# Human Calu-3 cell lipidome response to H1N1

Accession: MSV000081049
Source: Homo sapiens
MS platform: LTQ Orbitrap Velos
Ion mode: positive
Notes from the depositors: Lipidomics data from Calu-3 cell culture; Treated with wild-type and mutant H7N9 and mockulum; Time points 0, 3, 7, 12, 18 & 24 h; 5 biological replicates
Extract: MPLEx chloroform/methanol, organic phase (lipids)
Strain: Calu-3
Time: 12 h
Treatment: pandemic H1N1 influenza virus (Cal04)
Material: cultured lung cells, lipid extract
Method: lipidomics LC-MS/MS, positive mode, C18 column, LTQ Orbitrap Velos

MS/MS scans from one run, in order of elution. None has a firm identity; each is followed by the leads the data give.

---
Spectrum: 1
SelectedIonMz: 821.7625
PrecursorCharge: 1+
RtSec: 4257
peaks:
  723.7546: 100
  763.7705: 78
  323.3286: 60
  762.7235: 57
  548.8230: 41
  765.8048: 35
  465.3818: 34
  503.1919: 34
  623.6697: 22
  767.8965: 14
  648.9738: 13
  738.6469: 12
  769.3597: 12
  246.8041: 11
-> Ion formula probably C51H101N2O5+.

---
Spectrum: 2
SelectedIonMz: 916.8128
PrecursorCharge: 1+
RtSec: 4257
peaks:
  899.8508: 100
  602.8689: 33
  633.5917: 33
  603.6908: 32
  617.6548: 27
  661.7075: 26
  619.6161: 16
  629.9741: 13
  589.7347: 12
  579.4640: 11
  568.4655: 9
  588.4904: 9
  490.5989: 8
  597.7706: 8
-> Ion formula probably C58H108NO6+. What was isolated is the M+2 isotope of that ion.

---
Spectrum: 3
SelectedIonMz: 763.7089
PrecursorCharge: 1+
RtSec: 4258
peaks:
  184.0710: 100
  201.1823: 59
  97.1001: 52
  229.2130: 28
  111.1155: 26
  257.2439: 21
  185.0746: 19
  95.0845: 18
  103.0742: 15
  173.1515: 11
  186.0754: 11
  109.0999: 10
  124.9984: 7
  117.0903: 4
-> Fragments with one fitting formula: 173.1515 C10H21O2+, 111.1155 C8H15+, 109.0999 C8H13+, 103.0742 C5H11O2+, 97.1001 C7H13+, 95.0845 C7H11+. No confident formula. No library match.

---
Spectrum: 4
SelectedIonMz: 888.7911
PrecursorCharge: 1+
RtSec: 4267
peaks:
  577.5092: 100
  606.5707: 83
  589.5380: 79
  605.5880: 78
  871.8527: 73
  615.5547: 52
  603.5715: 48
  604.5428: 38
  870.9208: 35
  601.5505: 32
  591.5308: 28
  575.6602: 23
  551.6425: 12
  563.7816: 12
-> Composition C56H106NO6+; not identified further. This scan alone may not settle the call.

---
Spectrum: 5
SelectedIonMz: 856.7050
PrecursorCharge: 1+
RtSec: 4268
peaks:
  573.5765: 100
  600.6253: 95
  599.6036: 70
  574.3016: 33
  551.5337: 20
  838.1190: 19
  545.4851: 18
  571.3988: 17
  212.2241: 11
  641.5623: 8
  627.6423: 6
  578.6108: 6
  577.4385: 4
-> Ion formula probably C50H99NO7P+. This scan alone may not settle the call.

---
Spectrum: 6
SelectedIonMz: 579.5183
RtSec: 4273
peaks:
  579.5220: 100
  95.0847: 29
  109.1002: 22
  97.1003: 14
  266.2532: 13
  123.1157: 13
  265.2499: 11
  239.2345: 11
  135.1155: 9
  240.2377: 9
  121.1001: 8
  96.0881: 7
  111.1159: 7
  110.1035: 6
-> Fragments with one fitting formula: 135.1155 C10H15+, 123.1157 C9H15+, 121.1001 C9H13+, 111.1159 C8H15+, 109.1002 C8H13+, 97.1003 C7H13+, 95.0847 C7H11+. No confident formula. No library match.

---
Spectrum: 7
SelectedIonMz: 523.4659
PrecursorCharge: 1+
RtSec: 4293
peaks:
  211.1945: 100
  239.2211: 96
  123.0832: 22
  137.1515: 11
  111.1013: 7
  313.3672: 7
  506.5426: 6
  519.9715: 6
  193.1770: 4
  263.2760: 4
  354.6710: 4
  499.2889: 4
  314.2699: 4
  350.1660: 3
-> Composition C33H63O4+; not identified further. This scan alone may not settle the call. Much of the strong signal is not assigned to this ion.

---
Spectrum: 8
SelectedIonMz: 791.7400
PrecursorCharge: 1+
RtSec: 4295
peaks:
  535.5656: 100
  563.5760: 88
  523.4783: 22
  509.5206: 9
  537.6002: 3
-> Ion formula probably C51H99O5+. This ion alone may not settle the call.
